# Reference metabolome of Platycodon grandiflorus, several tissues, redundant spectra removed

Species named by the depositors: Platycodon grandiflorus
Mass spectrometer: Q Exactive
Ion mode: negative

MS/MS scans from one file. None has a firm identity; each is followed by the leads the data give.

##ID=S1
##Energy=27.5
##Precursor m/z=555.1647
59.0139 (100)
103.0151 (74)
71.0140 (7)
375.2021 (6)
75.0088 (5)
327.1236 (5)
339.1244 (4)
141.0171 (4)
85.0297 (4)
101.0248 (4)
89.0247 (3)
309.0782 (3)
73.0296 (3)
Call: Ion C26H32ClO11-, likely [M+Cl]- of C26H32O11; structure open. Estimated probability 0.76.
Fragment ions: 339.1244 C20H19O5-; 327.1236 C19H19O5-; 75.0088 C2H3O3-; 71.0140 C3H3O2-; 59.0139 C2H3O2-
Possible structures for C26H32O11 [M+Cl]- (probability): COc1cc(CCCO)cc2c1OC(c1ccc3c(c1)OCO3)C2COC1OC(CO)C(O)C(O)C1O 22%; COc1cc(C2Oc3c(OC)cc(C=CCOC4OC(CO)C(O)C(O)C4O)cc3C2CO)ccc1O 22%; COc1cc(C2Oc3c(OC)cc(C=CCO)cc3C2COC2OC(CO)C(O)C(O)C2O)ccc1O 3%; something else 53%

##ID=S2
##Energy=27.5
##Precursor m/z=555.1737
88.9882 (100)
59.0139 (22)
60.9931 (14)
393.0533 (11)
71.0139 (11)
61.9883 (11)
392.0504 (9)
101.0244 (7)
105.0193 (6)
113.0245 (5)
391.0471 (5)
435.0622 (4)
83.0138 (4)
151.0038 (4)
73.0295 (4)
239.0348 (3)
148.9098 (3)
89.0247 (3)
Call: Low-mass fragments fit 113.0245 C5H5O3-, 105.0193 C3H5O4-, 101.0244 C4H5O3-, 71.0139 C3H3O2-, 59.0139 C2H3O2-. Ranked ion formulas (unconfirmed): C26H27N4O10- 0.25. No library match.

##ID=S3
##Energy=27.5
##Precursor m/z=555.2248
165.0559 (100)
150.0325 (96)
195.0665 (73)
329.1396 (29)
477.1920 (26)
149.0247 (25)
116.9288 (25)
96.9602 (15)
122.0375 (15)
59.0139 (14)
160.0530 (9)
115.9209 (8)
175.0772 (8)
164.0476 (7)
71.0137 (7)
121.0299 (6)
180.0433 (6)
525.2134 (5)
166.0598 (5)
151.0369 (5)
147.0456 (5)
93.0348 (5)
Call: [M-H]- of C30H36O10; a weak lead is COc1cc(CC2COC(c3ccc(OC(CO)C(O)c4ccc(O)c(OC)c4)c(OC)c3)C2CO)ccc1O or something close to it. Estimated probability 0.51.
Fragment ions: 525.2134 C29H33O9-; 477.1920 C28H29O7-; 329.1396 C19H21O5-; 195.0665 C10H11O4-; 175.0772 C11H11O2-; 165.0559 C9H9O3-; 150.0325 C8H6O3-•; 149.0247 C8H5O3-; 147.0456 C9H7O2-; 122.0375 C7H6O2-•; 121.0299 C7H5O2-; 93.0348 C6H5O-; 71.0137 C3H3O2-; 59.0139 C2H3O2-
Possible structures for C30H36O10 [M-H]- (probability): COc1cc(CC2COC(c3ccc(OC(CO)C(O)c4ccc(O)c(OC)c4)c(OC)c3)C2CO)ccc1O 20%; COc1cc(C(O)C(CO)Oc2ccc(CC3COC(c4ccc(O)c(OC)c4)C3CO)cc2OC)ccc1O 3%; something else 77%

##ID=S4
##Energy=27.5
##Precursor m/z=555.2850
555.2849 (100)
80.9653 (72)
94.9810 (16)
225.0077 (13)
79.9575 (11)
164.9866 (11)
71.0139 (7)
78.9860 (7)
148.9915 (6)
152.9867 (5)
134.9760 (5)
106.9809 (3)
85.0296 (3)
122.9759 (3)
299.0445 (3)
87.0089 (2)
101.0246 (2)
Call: Tentatively the lipid SQMG 16:0 (C25H48O11S, [M-H]-). Estimated probability 0.62.
Fragment ions: 555.2849 precursor; 225.0077 C6H9O7S-; 164.9866 C4H5O5S-; 152.9867 C3H5O5S-; 148.9915 C4H5O4S-; 134.9760 C3H3O4S-; 122.9759 C2H3O4S-; 106.9809 C2H3O3S-; 94.9810 CH3O3S-; 85.0296 C4H5O2-; 80.9653 HO3S-; 78.9860 CH3O2S-; 71.0139 C3H3O2-

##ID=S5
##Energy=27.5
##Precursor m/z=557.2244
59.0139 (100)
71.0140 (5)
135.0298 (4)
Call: Ion formula probably C26H37O13-. Estimated probability 0.68.
Fragment ions: 135.0298 C4H7O5-; 71.0140 C3H3O2-; 59.0139 C2H3O2-

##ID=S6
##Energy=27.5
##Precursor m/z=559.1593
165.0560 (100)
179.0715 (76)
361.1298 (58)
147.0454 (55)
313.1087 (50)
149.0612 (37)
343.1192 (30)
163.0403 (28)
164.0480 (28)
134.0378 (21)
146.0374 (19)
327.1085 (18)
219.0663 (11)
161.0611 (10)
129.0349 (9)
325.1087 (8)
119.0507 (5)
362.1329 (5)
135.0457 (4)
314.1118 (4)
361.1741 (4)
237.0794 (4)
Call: Ion formula probably C25H32ClO12-. Estimated probability 0.80.
Fragment ions: 361.1298 C19H21O7-; 343.1192 C19H19O6-; 327.1085 C15H19O8-; 313.1087 C18H17O5-; 219.0663 C12H11O4-; 179.0715 C10H11O3-; 165.0560 C9H9O3-; 164.0480 C9H8O3-•; 163.0403 C9H7O3-; 161.0611 C10H9O2-; 149.0612 C9H9O2-; 147.0454 C9H7O2-; 146.0374 C9H6O2-•; 135.0457 C8H7O2-; 134.0378 C8H6O2-•; 129.0349 C9H5O-; 119.0507 C8H7O-

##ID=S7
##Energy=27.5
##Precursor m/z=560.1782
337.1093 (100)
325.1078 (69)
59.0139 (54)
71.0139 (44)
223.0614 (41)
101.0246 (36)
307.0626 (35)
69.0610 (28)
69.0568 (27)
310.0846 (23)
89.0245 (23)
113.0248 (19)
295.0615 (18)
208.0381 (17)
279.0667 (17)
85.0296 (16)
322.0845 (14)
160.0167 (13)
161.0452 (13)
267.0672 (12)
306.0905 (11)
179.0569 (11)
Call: Ion formula probably C27H30NO12-. Estimated probability 0.61.
Fragment ions: 337.1093 C20H17O5-; 322.0845 C19H14O5-•; 310.0846 C18H14O5-•; 307.0626 C18H11O5-; 306.0905 C19H14O4-•; 295.0615 C17H11O5-; 279.0667 C17H11O4-; 267.0672 C16H11O4-; 223.0614 C11H11O5-; 208.0381 C10H8O5-•; 179.0569 C6H11O6-; 161.0452 C6H9O5-; 113.0248 C5H5O3-; 101.0246 C4H5O3-; 89.0245 C3H5O3-; 85.0296 C4H5O2-; 71.0139 C3H3O2-; 59.0139 C2H3O2-

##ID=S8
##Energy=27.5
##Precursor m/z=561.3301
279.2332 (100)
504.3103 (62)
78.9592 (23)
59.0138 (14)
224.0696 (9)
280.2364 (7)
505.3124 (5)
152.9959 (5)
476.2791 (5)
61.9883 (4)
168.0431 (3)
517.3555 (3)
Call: Ion formula probably C27H50N2O8P-. Estimated probability 0.50.
Fragment ions: 504.3103 C25H47NO7P-; 476.2791 C23H43NO7P-; 279.2332 C18H31O2-; 224.0696 C7H15NO5P-; 152.9959 C3H6O5P-; 78.9592 O3P-; 59.0138 C2H3O2-
Possible structures for C27H51N2O8P [M-H]- (probability): CCCCCC=CCC=CCCCCCCCC(=O)OCC(COP(=O)(O)OCCN(C)C)OC(=O)NC (in silico) 13%; something else 87%

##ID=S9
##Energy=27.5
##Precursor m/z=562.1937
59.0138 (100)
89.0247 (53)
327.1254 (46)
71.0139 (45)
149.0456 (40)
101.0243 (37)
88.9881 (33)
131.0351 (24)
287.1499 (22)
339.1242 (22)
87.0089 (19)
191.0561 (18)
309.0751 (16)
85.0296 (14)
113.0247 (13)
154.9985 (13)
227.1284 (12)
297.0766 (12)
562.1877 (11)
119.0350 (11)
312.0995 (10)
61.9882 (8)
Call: Ion formula probably C27H32NO12-. Estimated probability 0.82.
Fragment ions: 562.1877 precursor; 339.1242 C20H19O5-; 327.1254 C19H19O5-; 287.1499 C14H23O6-; 191.0561 C7H11O6-; 149.0456 C5H9O5-; 131.0351 C5H7O4-; 119.0350 C4H7O4-; 113.0247 C5H5O3-; 101.0243 C4H5O3-; 89.0247 C3H5O3-; 88.9881 C2HO4-; 87.0089 C3H3O3-; 85.0296 C4H5O2-; 71.0139 C3H3O2-; 59.0138 C2H3O2-

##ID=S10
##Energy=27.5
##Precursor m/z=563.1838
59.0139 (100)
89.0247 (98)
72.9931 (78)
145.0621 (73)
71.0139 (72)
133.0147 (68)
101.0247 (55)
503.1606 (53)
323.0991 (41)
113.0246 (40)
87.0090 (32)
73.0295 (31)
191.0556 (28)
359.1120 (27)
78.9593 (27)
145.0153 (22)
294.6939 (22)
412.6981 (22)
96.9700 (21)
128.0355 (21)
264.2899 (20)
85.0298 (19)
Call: Ion formula probably C20H35O18-. Estimated probability 0.87.
Fragment ions: 323.0991 C12H19O10-; 191.0556 C7H11O6-; 145.0153 C5H5O5-; 133.0147 C4H5O5-; 113.0246 C5H5O3-; 101.0247 C4H5O3-; 89.0247 C3H5O3-; 87.0090 C3H3O3-; 85.0298 C4H5O2-; 73.0295 C3H5O2-; 72.9931 C2HO3-; 71.0139 C3H3O2-; 59.0139 C2H3O2-

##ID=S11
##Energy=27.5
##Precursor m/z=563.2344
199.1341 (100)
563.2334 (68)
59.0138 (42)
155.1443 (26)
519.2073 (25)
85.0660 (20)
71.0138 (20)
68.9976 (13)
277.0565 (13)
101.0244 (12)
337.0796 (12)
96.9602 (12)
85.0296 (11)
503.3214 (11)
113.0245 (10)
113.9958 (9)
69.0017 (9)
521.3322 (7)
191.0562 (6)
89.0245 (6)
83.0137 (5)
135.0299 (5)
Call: Ion formula probably C25H39O14-. Estimated probability 0.59.
Fragment ions: 563.2334 precursor; 337.0796 C12H17O11-; 277.0565 C10H13O9-; 199.1341 C11H19O3-; 191.0562 C7H11O6-; 155.1443 C10H19O-; 135.0299 C4H7O5-; 113.0245 C5H5O3-; 101.0244 C4H5O3-; 89.0245 C3H5O3-; 85.0660 C5H9O-; 85.0296 C4H5O2-; 83.0137 C4H3O2-; 71.0138 C3H3O2-; 68.9976 C3HO2-; 59.0138 C2H3O2-

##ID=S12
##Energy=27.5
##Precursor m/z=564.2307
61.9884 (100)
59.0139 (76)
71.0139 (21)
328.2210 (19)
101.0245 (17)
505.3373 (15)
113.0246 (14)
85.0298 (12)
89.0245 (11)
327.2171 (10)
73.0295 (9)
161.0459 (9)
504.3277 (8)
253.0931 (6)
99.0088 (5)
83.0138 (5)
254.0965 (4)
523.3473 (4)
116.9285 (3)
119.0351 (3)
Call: Low-mass fragments fit 161.0459 C6H9O5-, 113.0246 C5H5O3-, 101.0245 C4H5O3-, 89.0245 C3H5O3-, 85.0298 C4H5O2-, 73.0295 C3H5O2-, 71.0139 C3H3O2-, 59.0139 C2H3O2-. No formula scored well. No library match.

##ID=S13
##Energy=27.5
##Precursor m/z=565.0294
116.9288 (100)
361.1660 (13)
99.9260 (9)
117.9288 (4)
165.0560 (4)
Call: Reads as inorganic or metal-containing ion. Estimated probability 0.80.

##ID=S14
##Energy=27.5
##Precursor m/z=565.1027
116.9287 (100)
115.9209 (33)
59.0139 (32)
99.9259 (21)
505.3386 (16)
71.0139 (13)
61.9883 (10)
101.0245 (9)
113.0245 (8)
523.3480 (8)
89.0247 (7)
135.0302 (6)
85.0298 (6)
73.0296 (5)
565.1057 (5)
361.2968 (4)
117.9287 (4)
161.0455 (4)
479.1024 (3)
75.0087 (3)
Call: Low-mass fragments fit 113.0245 C5H5O3-, 101.0245 C4H5O3-, 89.0247 C3H5O3-, 85.0298 C4H5O2-, 73.0296 C3H5O2-, 71.0139 C3H3O2-, 59.0139 C2H3O2-. No formula scored well. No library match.

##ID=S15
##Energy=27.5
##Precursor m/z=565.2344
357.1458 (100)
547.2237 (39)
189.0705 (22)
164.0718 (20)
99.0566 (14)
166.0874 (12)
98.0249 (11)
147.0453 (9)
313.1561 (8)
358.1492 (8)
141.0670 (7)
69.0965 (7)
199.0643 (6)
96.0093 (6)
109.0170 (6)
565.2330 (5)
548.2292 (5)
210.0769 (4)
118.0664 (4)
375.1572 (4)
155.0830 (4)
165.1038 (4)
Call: Precursor loses H2O to 547.2237. Ranked ion formulas (unconfirmed): C34H33N2O6- 0.87. The first would be C34H34N2O6 as [M-H]-. Under C34H33N2O6-: main product ions: 547.2237 C34H31N2O5-, 375.1572 C19H23N2O6-, 357.1458 C19H21N2O5-, 313.1561 C18H21N2O3-, 210.0769 C10H12NO4-, 189.0705 C15H9-, 166.0874 C9H12NO2-, 164.0718 C9H10NO2-, 147.0453 C9H7O2-, 141.0670 C6H9N2O2-, 118.0664 C8H8N-, 99.0566 C4H7N2O-, 98.0249 C4H4NO2-, 96.0093 C4H2NO2-. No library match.
